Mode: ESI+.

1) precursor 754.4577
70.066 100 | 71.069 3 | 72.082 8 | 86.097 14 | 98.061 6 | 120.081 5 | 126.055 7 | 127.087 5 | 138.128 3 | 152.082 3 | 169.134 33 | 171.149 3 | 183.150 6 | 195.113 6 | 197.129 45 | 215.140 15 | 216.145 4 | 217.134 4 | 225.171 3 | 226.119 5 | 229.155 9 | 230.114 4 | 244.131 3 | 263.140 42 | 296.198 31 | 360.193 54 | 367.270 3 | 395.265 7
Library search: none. No formula scored well. Fragments with one fitting formula: 169.134 C9H17N2O+, 126.055 C6H8NO2+, 120.081 C8H10N+, 98.061 C5H8NO+, 86.097 C5H12N+, 72.082 C4H10N+. RT = 6.0 min

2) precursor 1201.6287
70.066 100 "C4H8N+" | 72.082 7 "C4H10N+" | 86.097 4 | 91.893 3 | 120.081 11 "C8H10N+" | 127.087 6 "C6H11N2O+" | 136.076 26 "C8H10NO+" | 155.082 44 "C7H11N2O2+" | 169.135 3 | 173.129 10 "C8H17N2O2+" | 183.150 48 "C10H19N2O+" | 201.124 6 "C9H17N2O3+" | 212.104 4 | 217.134 32 "C13H17N2O+" | 230.114 14 "C9H16N3O4+" | 233.129 6 "C13H17N2O2+" | 235.145 12 "C13H19N2O2+" | 240.170 7 | 245.129 9 "C14H17N2O2+" | 252.135 14 "C12H18N3O3+" | 263.139 11 "C14H19N2O3+" | 337.223 24 | 365.223 7 "C23H29N2O2+" | 644.854 4 | 666.070 4 | 817.600 4
Tentatively CCC(C)C(NC(=O)C1CCCN1C(=O)CNC(=O)C1CCCN1C(=O)C(Cc1ccccc1)NC(=O)C1CCCN1C(=O)C(N)Cc1ccc(O)cc1)C(=O)N1CCCC1C(=O)NC(CC(N)=O)C(=O)NC(CO)C(=O)NC(CC(C)C)C(=O)O or a related isomer (C59H84N12O15, [M+H]+). Estimated probability 0.52. RT = 6.0 min

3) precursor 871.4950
70.066 100 "C4H8N+" | 72.082 7 "C4H10N+" | 86.097 23 "C5H12N+" | 120.081 18 "C8H10N+" | 136.076 3 | 141.103 15 "C7H13N2O+" | 153.103 2 | 155.083 5 "C7H11N2O2+" | 169.098 14 "C8H13N2O2+" | 183.114 5 "C9H15N2O2+" | 183.150 8 "C10H19N2O+" | 185.166 19 "C10H21N2O+" | 199.108 32 "C9H15N2O3+" | 211.145 3 | 213.160 17 "C11H21N2O2+" | 217.134 36 "C13H17N2O+" | 227.103 45 "C10H15N2O4+" | 229.119 16 "C10H17N2O4+" | 245.131 13 | 247.130 3 | 284.198 3 | 288.172 3 | 296.162 3 | 315.209 2 | 316.167 4 | 326.172 3 | 337.225 3 | 344.183 47 "C15H26N3O6+"
Best ion formula, uncertain: C43H67N8O11+. Estimated probability 0.89. RT = 6.0 min

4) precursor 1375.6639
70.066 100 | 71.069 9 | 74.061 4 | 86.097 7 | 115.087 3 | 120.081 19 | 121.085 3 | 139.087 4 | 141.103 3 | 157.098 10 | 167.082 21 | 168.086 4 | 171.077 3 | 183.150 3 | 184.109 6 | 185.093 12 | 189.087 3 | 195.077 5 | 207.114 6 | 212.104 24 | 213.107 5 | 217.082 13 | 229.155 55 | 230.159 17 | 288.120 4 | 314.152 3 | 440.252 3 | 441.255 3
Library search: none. No formula scored well. Fragments with one fitting formula: 167.082 C8H11N2O2+, 157.098 C7H13N2O2+, 120.081 C8H10N+, 86.097 C5H12N+. Commonly read as 120.081 (phenylalanine immonium), though other structures fit. RT = 6.1 min

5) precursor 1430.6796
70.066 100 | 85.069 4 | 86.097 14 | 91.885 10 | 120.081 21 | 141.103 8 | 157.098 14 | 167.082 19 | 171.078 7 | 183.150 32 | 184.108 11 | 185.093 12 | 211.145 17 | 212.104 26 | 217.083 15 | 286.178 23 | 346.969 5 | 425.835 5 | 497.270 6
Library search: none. No formula scored well. Fragments with one fitting formula: 167.082 C8H11N2O2+, 157.098 C7H13N2O2+, 141.103 C7H13N2O+, 120.081 C8H10N+, 86.097 C5H12N+. Commonly read as 120.081 (phenylalanine immonium), though other structures fit. RT = 6.0 min

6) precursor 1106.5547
70.030 16 "C3H4NO+" | 70.066 100 "C4H8N+" | 84.045 14 "C4H6NO+" | 86.097 96 "C5H12N+" | 87.056 9 "C3H7N2O+" | 101.072 17 "C4H9N2O+" | 115.051 7 "C4H7N2O2+" | 116.071 13 "C5H10NO2+" | 120.081 25 "C8H10N+" | 136.076 19 "C8H10NO+" | 169.134 19 "C9H17N2O+" | 183.150 11 "C10H19N2O+" | 184.073 8 "C7H10N3O3+" | 185.056 11 "C7H9N2O4+" | 188.144 12 "C13H18N+" | 212.068 8 | 215.139 23 "C10H19N2O3+" | 226.084 10 | 230.078 35 "C8H12N3O5+" | 231.115 12 "C13H15N2O2+" | 233.129 52 "C13H17N2O2+" | 233.165 14 "C12H19N5+•" | 243.110 11 "C9H15N4O4+" | 247.104 11 "C8H15N4O5+" | 248.140 11 "C13H18N3O2+" | 261.124 25 "C14H17N2O3+" | 279.136 9 | 358.138 14
Best ion formula, uncertain: C53H76N11O15+. Estimated probability 0.71. RT = 6.1 min

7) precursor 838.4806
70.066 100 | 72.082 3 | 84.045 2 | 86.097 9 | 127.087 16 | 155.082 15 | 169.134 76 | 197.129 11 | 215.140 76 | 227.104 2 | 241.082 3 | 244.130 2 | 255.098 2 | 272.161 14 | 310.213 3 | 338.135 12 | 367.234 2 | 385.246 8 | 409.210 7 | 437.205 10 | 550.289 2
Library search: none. No formula scored well. Fragments with one fitting formula: 169.134 C9H17N2O+, 155.082 C7H11N2O2+, 127.087 C6H11N2O+, 86.097 C5H12N+. RT = 6.1 min

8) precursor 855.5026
70.066 100 "C4H8N+" | 72.082 56 "C4H10N+" | 86.097 5 "C5H12N+" | 98.061 9 "C5H8NO+" | 120.081 5 "C8H10N+" | 126.056 8 "C6H8NO2+" | 134.890 3 | 155.082 3 | 169.134 30 "C9H17N2O+" | 171.113 15 "C8H15N2O2+" | 171.150 8 "C9H19N2O+" | 183.150 3 | 195.114 3 | 197.129 35 "C10H17N2O2+" | 199.108 16 "C9H15N2O3+" | 199.145 5 "C10H19N2O2+" | 230.115 3 | 263.112 4 | 263.140 72 "C14H19N2O3+" | 280.166 11 "C14H22N3O3+" | 296.198 15 "C15H26N3O3+" | 298.177 35 "C14H24N3O4+" | 360.193 87 "C19H26N3O4+" | 369.250 9 | 397.245 17 | 468.321 3 | 478.304 4 | 496.317 6
Tentatively CC(C)C(NC(=O)C(NC(=O)C1CCCN1C(=O)C(N)C(C)O)C(C)C)C(=O)NC(C(=O)N1CCCC1C(=O)N1CCCC1C(=O)NC(Cc1ccccc1)C(=O)O)C(C)C or a related isomer (C43H66N8O10, [M+H]+). Likely class: Polypeptides. Estimated probability 0.51. RT = 6.0 min.
Ranked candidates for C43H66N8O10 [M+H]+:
  CC(C)C(NC(=O)C(NC(=O)C1CCCN1C(=O)C(N)C(C)O)C(C)C)C(=O)NC(C(=O)N1CCCC1C(=O)N1CCCC1C(=O)NC(Cc1ccccc1)C(=O)O)C(C)C 51%
  something else 49%

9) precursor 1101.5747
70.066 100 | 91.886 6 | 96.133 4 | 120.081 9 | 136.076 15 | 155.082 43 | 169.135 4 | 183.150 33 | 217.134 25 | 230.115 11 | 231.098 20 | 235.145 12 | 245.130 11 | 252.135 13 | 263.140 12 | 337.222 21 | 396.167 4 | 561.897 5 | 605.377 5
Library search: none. No formula scored well. Fragments with one fitting formula: 155.082 C7H11N2O2+, 136.076 C8H10NO+, 120.081 C8H10N+. Commonly read as 136.076 (tyrosine immonium), though other structures fit. RT = 6.2 min

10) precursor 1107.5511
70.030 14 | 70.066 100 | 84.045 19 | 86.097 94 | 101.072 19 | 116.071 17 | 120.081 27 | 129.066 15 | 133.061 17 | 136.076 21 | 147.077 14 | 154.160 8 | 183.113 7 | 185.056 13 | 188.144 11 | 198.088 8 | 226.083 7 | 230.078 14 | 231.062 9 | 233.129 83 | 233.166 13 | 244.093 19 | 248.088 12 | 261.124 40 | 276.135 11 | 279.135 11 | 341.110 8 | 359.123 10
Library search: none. No formula scored well. Fragments with one fitting formula: 154.160 C10H20N+, 147.077 C5H11N2O3+, 136.076 C8H10NO+, 129.066 C5H9N2O2+, 120.081 C8H10N+, 116.071 C5H10NO2+, 101.072 C4H9N2O+, 86.097 C5H12N+, 84.045 C4H6NO+. Commonly read as 136.076 (tyrosine immonium), 120.081 (phenylalanine immonium), 84.045 (glutamate or glutamine fragment), though other structures fit. RT = 6.2 min

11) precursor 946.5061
70.066 100 "C4H8N+" | 72.082 4 | 77.005 3 | 86.097 10 "C5H12N+" | 120.081 3 | 127.087 8 "C6H11N2O+" | 136.076 20 "C8H10NO+" | 155.082 32 "C7H11N2O2+" | 183.150 32 "C10H19N2O+" | 206.193 3 | 211.145 11 "C11H19N2O2+" | 217.135 30 "C13H17N2O+" | 235.145 12 "C13H19N2O2+" | 240.172 6 "C12H22N3O2+" | 245.130 8 "C14H17N2O2+" | 252.135 6 "C12H18N3O3+" | 263.141 9 "C14H19N2O3+" | 268.166 4 | 286.179 18 "C14H20N7+" | 320.304 4 | 337.225 12 "C17H29N4O3+" | 343.200 7 | 440.252 17 | 587.638 3
Likely formula C48H67N9O11 ([M+H]+, ion C48H68N9O11+). Likely class: Carboxylic acids and derivatives. A better scan would help confirm this. Estimated probability 0.72. RT = 6.1 min

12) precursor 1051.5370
70.066 79 "C4H8N+" | 72.082 4 | 120.082 4 "C8H10N+" | 127.087 20 "C6H11N2O+" | 136.076 6 "C8H10NO+" | 150.092 12 "C9H12NO+" | 155.082 33 "C7H11N2O2+" | 180.103 31 "C10H14NO2+" | 183.150 8 "C10H19N2O+" | 198.113 4 | 214.087 4 | 216.124 27 "C10H18NO4+" | 217.134 21 "C13H17N2O+" | 229.155 100 "C11H21N2O3+" | 234.134 4 "C10H20NO5+" | 244.097 4 | 245.129 10 "C14H17N2O2+" | 252.134 4 | 280.119 6 "C14H18NO5+" | 286.177 21 "C13H24N3O4+" | 313.156 19 "C18H21N2O3+" | 325.155 5 "C19H21N2O3+" | 341.151 13 "C19H21N2O4+" | 343.166 25 "C19H23N2O4+" | 353.151 6 "C20H21N2O4+" | 361.178 6 | 371.162 12 | 383.230 46
Best ion formula, uncertain: C52H75N8O15+. Likely class: Carboxylic acids and derivatives. Estimated probability 0.81. RT = 6.1 min

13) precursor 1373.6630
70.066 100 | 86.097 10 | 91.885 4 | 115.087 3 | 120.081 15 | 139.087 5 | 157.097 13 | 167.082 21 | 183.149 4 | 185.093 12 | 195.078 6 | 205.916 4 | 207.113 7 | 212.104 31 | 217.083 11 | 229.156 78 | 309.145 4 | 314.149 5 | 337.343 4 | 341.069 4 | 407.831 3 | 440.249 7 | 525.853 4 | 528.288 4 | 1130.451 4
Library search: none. No formula scored well. Fragments with one fitting formula: 167.082 C8H11N2O2+, 157.097 C7H13N2O2+, 120.081 C8H10N+, 86.097 C5H12N+. Commonly read as 120.081 (phenylalanine immonium), though other structures fit. RT = 6.2 min

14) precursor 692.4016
55.055 3 | 70.066 75 "C4H8N+" | 72.082 77 "C4H10N+" | 86.097 67 "C5H12N+" | 127.087 28 "C6H11N2O+" | 155.082 29 "C7H11N2O2+" | 169.134 8 "C9H17N2O+" | 181.098 11 "C9H13N2O2+" | 185.166 7 "C10H21N2O+" | 209.093 12 "C10H13N2O3+" | 213.159 2 | 215.140 100 "C10H19N2O3+" | 226.155 2 | 244.130 2 | 254.150 3 | 270.181 3 | 272.161 29 "C12H22N3O4+" | 280.166 14 "C14H22N3O3+" | 308.162 2 | 385.244 4 "C17H37O9+" | 393.251 11 | 421.248 6 | 478.266 6
Likely formula C33H53N7O9 ([M+H]+, ion C33H54N7O9+). Likely class: Polypeptides. Estimated probability 0.74. RT = 6.1 min.
Ranked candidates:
  CC(C)CC(NC(=O)C(NC(=O)C1CCCN1C(=O)C1CCC(=O)N1)C(C)C)C(=O)NCC(=O)N1CCCC1C(=O)NC(C(=O)O)C(C)C as [M+H]+ (in silico) 11%
  CC(C)CC(NC(=O)C(NC(=O)C1CCCN1C(=O)C(N)CCC(=O)O)C(C)C)C(=O)NCC(=O)N1CCCC1C(=O)NC(C(=O)O)C(C)C as [M+H-H2O]+ 3%
  CCC(C)C(NC(=O)C(NC(=O)C1CCCN1C(=O)C1CCC(=O)N1)C(C)C)C(=O)NCC(=O)N1CCCC1C(=O)NC(C(=O)O)C(C)C as [M+H]+ (in silico) 3%
  something else 83%

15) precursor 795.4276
69.071 5 "C5H9+" | 70.066 59 "C4H8N+" | 72.082 8 "C4H10N+" | 84.045 7 "C4H6NO+" | 86.097 100 "C5H12N+" | 102.056 23 "C4H8NO2+" | 129.066 2 | 130.050 2 | 133.061 8 "C4H9N2O3+" | 185.166 2 | 197.129 24 "C10H17N2O2+" | 213.088 11 "C9H13N2O4+" | 225.124 12 "C11H17N2O3+" | 230.114 89 "C9H16N3O4+" | 243.135 2 | 326.172 2 | 329.184 4 | 354.167 11 "C16H24N3O6+" | 439.256 5 | 467.251 9
Likely formula C36H58N8O12 ([M+H]+, ion C36H59N8O12+). Estimated probability 0.89. RT = 6.1 min

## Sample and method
Species: Bifidobacterium longum
Acquired on: Q Exactive
Preparation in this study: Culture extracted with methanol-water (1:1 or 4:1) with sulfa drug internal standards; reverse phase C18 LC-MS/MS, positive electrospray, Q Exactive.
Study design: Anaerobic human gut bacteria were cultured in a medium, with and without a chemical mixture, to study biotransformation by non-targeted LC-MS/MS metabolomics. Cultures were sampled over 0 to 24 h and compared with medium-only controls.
Run details: treatment: chemical mixture added; extract: methanol-water 1:1; strain: ATCC 15697; method: C18 reverse phase, positive ESI, Q Exactive; time: 6 h
Dataset: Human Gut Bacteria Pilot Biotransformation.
Keywords: biotransformation, hamburger
Repository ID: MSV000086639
